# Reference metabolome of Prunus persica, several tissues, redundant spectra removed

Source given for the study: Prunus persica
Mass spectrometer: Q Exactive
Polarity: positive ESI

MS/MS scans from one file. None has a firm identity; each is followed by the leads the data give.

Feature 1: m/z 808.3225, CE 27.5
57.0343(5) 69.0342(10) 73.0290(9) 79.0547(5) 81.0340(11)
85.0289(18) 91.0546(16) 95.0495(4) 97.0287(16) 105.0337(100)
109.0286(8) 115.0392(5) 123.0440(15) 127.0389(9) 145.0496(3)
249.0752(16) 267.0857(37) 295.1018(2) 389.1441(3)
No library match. Formula: undetermined. Small ions: 127.0389 C6H7O3+, 123.0440 C7H7O2+, 109.0286 C6H5O2+, 97.0287 C5H5O2+, 91.0546 C7H7+, 85.0289 C4H5O2+, 81.0340 C5H5O+, 79.0547 C6H7+, 73.0290 C3H5O2+, 69.0342 C4H5O+. Possible markers: 91.0546 (benzyl or tropylium).

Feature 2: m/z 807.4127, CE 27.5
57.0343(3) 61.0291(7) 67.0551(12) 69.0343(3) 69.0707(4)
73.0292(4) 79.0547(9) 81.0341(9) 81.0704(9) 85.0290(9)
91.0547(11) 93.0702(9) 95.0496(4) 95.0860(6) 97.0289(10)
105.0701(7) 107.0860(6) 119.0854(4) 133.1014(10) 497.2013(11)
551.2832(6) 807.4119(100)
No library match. Formula: undetermined. Small ions: 133.1014 C10H13+, 119.0854 C9H11+, 107.0860 C8H11+, 105.0701 C8H9+, 97.0289 C5H5O2+, 95.0860 C7H11+, 95.0496 C6H7O+, 93.0702 C7H9+, 91.0547 C7H7+, 85.0290 C4H5O2+, 81.0704 C6H9+, 81.0341 C5H5O+, 79.0547 C6H7+, 61.0291 C2H5O2+. Possible markers: 91.0547 (benzyl or tropylium).

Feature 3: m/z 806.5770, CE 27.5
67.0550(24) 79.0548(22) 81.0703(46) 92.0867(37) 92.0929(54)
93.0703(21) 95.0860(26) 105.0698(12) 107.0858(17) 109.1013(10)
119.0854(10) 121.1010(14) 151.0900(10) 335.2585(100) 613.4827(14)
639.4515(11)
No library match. Formula: undetermined. Small ions: 121.1010 C9H13+, 119.0854 C9H11+, 109.1013 C8H13+, 107.0858 C8H11+, 105.0698 C8H9+, 95.0860 C7H11+, 93.0703 C7H9+, 81.0703 C6H9+, 79.0548 C6H7+.

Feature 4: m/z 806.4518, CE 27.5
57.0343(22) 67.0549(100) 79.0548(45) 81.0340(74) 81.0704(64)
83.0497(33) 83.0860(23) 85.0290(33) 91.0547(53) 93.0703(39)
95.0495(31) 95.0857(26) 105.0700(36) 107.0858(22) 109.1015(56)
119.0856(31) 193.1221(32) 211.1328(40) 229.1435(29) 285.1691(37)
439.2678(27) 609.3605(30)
Best ion formula, uncertain: C39H68NO16+.
Assigned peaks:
57.0343 = C3H5O+
67.0549 = C5H7+
79.0548 = C6H7+
81.0340 = C5H5O+
81.0704 = C6H9+
83.0497 = C5H7O+
83.0860 = C6H11+
85.0290 = C4H5O2+
91.0547 = C7H7+
93.0703 = C7H9+
95.0495 = C6H7O+
95.0857 = C7H11+
105.0700 = C8H9+
107.0858 = C8H11+
109.1015 = C8H13+
119.0856 = C9H11+
193.1221 = C12H17O2+
211.1328 = C12H19O3+
229.1435 = C12H21O4+
285.1691 = C15H25O5+

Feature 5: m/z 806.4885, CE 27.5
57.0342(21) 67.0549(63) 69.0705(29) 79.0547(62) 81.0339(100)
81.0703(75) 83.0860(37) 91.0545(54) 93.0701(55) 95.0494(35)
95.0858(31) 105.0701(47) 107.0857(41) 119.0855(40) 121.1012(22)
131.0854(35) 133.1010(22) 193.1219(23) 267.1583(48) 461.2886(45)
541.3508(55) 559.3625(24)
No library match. Formula: undetermined. Small ions: 133.1010 C10H13+, 131.0854 C10H11+, 121.1012 C9H13+, 119.0855 C9H11+, 107.0857 C8H11+, 105.0701 C8H9+, 95.0858 C7H11+, 95.0494 C6H7O+, 93.0701 C7H9+, 91.0545 C7H7+, 83.0860 C6H11+, 81.0703 C6H9+, 81.0339 C5H5O+, 79.0547 C6H7+, 69.0705 C5H9+, 67.0549 C5H7+. Possible markers: 91.0545 (benzyl or tropylium).

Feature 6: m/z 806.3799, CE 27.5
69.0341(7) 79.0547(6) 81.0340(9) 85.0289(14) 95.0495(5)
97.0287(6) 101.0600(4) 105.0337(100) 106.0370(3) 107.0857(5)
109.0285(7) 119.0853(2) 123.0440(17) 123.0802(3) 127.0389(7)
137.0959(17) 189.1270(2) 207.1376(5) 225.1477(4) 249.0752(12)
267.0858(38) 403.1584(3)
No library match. Formula: undetermined. Small ions: 137.0959 C9H13O+, 127.0389 C6H7O3+, 123.0440 C7H7O2+, 109.0285 C6H5O2+, 107.0857 C8H11+, 97.0287 C5H5O2+, 85.0289 C4H5O2+, 81.0340 C5H5O+, 79.0547 C6H7+, 69.0341 C4H5O+.

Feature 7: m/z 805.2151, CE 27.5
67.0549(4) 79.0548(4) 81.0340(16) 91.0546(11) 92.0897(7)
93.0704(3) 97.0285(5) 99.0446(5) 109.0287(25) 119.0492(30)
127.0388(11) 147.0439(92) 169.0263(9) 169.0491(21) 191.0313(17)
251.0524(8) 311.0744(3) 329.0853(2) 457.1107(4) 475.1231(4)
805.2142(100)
Best ion formula, uncertain: C35H42NaO20+.
Assigned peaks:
81.0340 = C5H5O+
91.0546 = C7H7+
97.0285 = C5H5O2+
99.0446 = C5H7O2+
109.0287 = C6H5O2+
119.0492 = C8H7O+
127.0388 = C6H7O3+
147.0439 = C9H7O2+
169.0263 = C9H6NaO2+
169.0491 = C8H9O4+
191.0313 = C8H8NaO4+
251.0524 = C10H12NaO6+
805.2142 = C35H42NaO20+ precursor

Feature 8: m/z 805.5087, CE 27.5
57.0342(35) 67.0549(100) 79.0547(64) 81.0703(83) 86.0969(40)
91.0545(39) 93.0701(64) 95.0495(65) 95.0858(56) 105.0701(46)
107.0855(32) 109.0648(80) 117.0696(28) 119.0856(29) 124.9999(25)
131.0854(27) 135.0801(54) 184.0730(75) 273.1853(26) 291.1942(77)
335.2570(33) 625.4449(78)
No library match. Formula: undetermined. Losses from the precursor: C6H12O6 to 625.4449. Small ions: 131.0854 C10H11+, 119.0856 C9H11+, 117.0696 C9H9+, 109.0648 C7H9O+, 107.0855 C8H11+, 105.0701 C8H9+, 95.0858 C7H11+, 95.0495 C6H7O+, 93.0701 C7H9+, 91.0545 C7H7+, 86.0969 C5H12N+, 81.0703 C6H9+, 79.0547 C6H7+, 67.0549 C5H7+. Possible markers: 91.0545 (benzyl or tropylium).

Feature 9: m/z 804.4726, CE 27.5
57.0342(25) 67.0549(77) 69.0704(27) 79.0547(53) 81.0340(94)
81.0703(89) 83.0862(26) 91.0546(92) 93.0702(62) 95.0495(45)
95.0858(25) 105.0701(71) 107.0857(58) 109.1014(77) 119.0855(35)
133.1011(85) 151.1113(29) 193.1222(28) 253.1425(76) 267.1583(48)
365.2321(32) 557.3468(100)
Likely formula C40H66O15 ([M+NH4]+, ion C40H70NO15+).
Assigned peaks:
57.0342 = C3H5O+
67.0549 = C5H7+
69.0704 = C5H9+
79.0547 = C6H7+
81.0340 = C5H5O+
81.0703 = C6H9+
83.0862 = C6H11+
91.0546 = C7H7+
93.0702 = C7H9+
95.0495 = C6H7O+
95.0858 = C7H11+
105.0701 = C8H9+
107.0857 = C8H11+
109.1014 = C8H13+
119.0855 = C9H11+
133.1011 = C10H13+
151.1113 = C10H15O+
193.1222 = C12H17O2+
365.2321 = C21H33O5+

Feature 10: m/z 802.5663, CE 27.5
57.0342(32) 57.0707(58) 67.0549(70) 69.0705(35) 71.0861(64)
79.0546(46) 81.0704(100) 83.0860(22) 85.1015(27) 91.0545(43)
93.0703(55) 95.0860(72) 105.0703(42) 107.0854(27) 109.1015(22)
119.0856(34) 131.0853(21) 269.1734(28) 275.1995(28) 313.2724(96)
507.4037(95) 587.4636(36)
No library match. Formula: undetermined. Small ions: 131.0853 C10H11+, 119.0856 C9H11+, 109.1015 C8H13+, 107.0854 C8H11+, 105.0703 C8H9+, 95.0860 C7H11+, 93.0703 C7H9+, 91.0545 C7H7+, 85.1015 C6H13+, 83.0860 C6H11+, 81.0704 C6H9+, 79.0546 C6H7+, 71.0861 C5H11+, 69.0705 C5H9+, 67.0549 C5H7+. Possible markers: 91.0545 (benzyl or tropylium).

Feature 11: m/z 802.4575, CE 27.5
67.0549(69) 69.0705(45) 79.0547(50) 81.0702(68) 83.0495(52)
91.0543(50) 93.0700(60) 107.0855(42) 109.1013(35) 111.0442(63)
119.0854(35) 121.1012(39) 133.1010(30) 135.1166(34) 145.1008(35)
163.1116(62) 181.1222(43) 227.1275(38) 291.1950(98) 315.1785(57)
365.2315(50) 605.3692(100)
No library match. Formula: undetermined. Small ions: 163.1116 C11H15O+, 145.1008 C11H13+, 135.1166 C10H15+, 133.1010 C10H13+, 121.1012 C9H13+, 119.0854 C9H11+, 111.0442 C6H7O2+, 109.1013 C8H13+, 107.0855 C8H11+, 93.0700 C7H9+, 91.0543 C7H7+, 83.0495 C5H7O+, 81.0702 C6H9+, 79.0547 C6H7+, 69.0705 C5H9+, 67.0549 C5H7+. Possible markers: 91.0543 (benzyl or tropylium).

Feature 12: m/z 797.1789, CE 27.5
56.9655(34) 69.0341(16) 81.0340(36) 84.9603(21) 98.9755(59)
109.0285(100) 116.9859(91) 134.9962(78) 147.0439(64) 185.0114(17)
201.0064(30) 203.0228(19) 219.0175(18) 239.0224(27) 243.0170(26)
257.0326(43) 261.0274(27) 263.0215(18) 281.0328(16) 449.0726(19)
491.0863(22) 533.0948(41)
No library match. Formula: undetermined. Small ions: 109.0285 C6H5O2+, 81.0340 C5H5O+, 69.0341 C4H5O+.

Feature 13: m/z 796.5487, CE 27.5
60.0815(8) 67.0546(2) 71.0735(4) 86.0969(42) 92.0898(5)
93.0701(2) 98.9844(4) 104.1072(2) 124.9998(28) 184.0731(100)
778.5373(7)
Likely formula C44H78NO9P ([M+H]+, ion C44H79NO9P+). Likely class: Glycerophospholipids.
Assigned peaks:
60.0815 = C3H10N+
86.0969 = C5H12N+
124.9998 = C2H6O4P+
184.0731 = C5H15NO4P+
778.5373 = C44H77NO8P+ (loss of H2O)

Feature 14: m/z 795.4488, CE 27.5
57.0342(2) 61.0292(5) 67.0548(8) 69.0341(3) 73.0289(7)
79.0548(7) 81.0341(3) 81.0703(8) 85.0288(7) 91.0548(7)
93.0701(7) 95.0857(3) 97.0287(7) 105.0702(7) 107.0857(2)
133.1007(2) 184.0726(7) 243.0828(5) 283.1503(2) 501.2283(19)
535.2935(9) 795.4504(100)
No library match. Formula: undetermined. Small ions: 107.0857 C8H11+, 105.0702 C8H9+, 97.0287 C5H5O2+, 95.0857 C7H11+, 93.0701 C7H9+, 91.0548 C7H7+, 85.0288 C4H5O2+, 81.0703 C6H9+, 81.0341 C5H5O+, 79.0548 C6H7+, 73.0289 C3H5O2+, 69.0341 C4H5O+, 67.0548 C5H7+. Possible markers: 91.0548 (benzyl or tropylium).

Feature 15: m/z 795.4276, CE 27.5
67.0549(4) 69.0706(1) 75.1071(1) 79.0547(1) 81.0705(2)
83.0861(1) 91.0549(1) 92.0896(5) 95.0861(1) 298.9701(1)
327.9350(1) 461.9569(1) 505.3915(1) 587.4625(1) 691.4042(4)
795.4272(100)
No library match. Formula: undetermined. Small ions: 95.0861 C7H11+, 91.0549 C7H7+, 83.0861 C6H11+, 81.0705 C6H9+, 79.0547 C6H7+, 69.0706 C5H9+, 67.0549 C5H7+. Possible markers: 91.0549 (benzyl or tropylium).

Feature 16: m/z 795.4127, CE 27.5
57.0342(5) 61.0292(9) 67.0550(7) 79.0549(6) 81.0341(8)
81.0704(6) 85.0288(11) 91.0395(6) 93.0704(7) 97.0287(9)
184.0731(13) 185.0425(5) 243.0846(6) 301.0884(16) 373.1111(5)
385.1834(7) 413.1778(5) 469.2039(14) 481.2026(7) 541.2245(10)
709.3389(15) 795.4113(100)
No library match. Formula: undetermined. Small ions: 97.0287 C5H5O2+, 93.0704 C7H9+, 91.0395 C3H7O3+, 85.0288 C4H5O2+, 81.0704 C6H9+, 81.0341 C5H5O+, 79.0549 C6H7+.

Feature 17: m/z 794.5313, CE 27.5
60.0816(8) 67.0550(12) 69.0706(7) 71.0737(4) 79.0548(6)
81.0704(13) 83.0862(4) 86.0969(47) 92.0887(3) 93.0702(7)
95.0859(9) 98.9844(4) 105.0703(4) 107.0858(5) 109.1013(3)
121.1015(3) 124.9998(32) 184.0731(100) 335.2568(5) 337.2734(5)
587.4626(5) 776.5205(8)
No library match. Formula: undetermined. Small ions: 107.0858 C8H11+, 95.0859 C7H11+, 93.0702 C7H9+, 86.0969 C5H12N+, 81.0704 C6H9+, 79.0548 C6H7+, 69.0706 C5H9+.

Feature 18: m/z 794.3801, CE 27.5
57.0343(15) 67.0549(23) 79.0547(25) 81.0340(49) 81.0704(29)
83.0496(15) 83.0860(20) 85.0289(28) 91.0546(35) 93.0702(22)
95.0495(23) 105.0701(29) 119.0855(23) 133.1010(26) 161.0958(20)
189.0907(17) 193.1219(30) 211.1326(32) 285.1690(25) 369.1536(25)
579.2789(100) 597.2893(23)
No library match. Formula: undetermined. Small ions: 133.1010 C10H13+, 119.0855 C9H11+, 105.0701 C8H9+, 95.0495 C6H7O+, 93.0702 C7H9+, 91.0546 C7H7+, 85.0289 C4H5O2+, 83.0860 C6H11+, 83.0496 C5H7O+, 81.0704 C6H9+, 81.0340 C5H5O+, 79.0547 C6H7+, 67.0549 C5H7+. Possible markers: 91.0546 (benzyl or tropylium).

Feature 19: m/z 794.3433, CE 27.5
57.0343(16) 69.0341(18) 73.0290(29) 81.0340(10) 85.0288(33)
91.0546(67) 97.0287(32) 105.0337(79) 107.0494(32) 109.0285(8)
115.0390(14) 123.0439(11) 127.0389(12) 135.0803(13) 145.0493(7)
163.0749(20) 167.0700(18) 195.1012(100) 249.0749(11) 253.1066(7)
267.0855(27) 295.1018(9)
Best ion formula, uncertain: C35H56NO19+.
Assigned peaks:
57.0343 = C3H5O+
69.0341 = C4H5O+
73.0290 = C3H5O2+
81.0340 = C5H5O+
85.0288 = C4H5O2+
91.0546 = C7H7+
97.0287 = C5H5O2+
105.0337 = C7H5O+
107.0494 = C7H7O+
109.0285 = C6H5O2+
115.0390 = C5H7O3+
123.0439 = C7H7O2+
127.0389 = C6H7O3+
135.0803 = C9H11O+
145.0493 = C6H9O4+
163.0749 = C10H11O2+
167.0700 = C9H11O3+
195.1012 = C11H15O3+
253.1066 = C13H17O5+
295.1018 = C11H19O9+

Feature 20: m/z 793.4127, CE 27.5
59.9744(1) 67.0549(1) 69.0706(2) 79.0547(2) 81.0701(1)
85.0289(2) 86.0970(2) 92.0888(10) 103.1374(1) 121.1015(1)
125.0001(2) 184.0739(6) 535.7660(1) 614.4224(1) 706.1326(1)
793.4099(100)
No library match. Formula: undetermined. Small ions: 121.1015 C9H13+, 86.0970 C5H12N+, 85.0289 C4H5O2+, 81.0701 C6H9+, 79.0547 C6H7+, 69.0706 C5H9+, 67.0549 C5H7+.

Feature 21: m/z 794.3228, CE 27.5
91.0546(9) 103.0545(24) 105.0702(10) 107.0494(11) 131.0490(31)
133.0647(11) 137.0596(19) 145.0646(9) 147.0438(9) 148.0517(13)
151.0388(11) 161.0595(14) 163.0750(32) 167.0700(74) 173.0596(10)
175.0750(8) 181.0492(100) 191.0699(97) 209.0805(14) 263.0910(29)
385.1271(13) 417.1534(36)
[M+NH4]+ of C38H48O17; a weak lead is COc1cc(C(O)C(CO)Oc2c(OC)cc(C3OC(c4cc(OC)c(O)c(OC)c4)C4COCC34)cc2OC)ccc1OC1OC(CO)C(O)C(O)C1O or something close to it. Likely class: Lignan glycosides.
Assigned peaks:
91.0546 = C7H7+
103.0545 = C8H7+
105.0702 = C8H9+
107.0494 = C7H7O+
131.0490 = C9H7O+
133.0647 = C9H9O+
137.0596 = C8H9O2+
145.0646 = C10H9O+
147.0438 = C9H7O2+
148.0517 = C9H8O2+•
151.0388 = C8H7O3+
161.0595 = C10H9O2+
163.0750 = C10H11O2+
167.0700 = C9H11O3+
173.0596 = C11H9O2+
175.0750 = C11H11O2+
181.0492 = C9H9O4+
191.0699 = C11H11O3+
209.0805 = C11H13O4+
263.0910 = C14H15O5+
417.1534 = C22H25O8+

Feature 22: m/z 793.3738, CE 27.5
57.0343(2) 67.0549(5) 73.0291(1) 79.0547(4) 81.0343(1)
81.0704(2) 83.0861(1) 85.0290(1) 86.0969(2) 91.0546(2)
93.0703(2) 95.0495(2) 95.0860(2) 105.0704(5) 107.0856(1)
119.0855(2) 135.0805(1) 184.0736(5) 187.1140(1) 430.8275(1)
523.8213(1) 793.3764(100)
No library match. Formula: undetermined. Small ions: 135.0805 C9H11O+, 119.0855 C9H11+, 107.0856 C8H11+, 105.0704 C8H9+, 95.0860 C7H11+, 95.0495 C6H7O+, 93.0703 C7H9+, 91.0546 C7H7+, 86.0969 C5H12N+, 85.0290 C4H5O2+, 83.0861 C6H11+, 81.0704 C6H9+, 79.0547 C6H7+, 73.0291 C3H5O2+, 67.0549 C5H7+. Possible markers: 91.0546 (benzyl or tropylium).
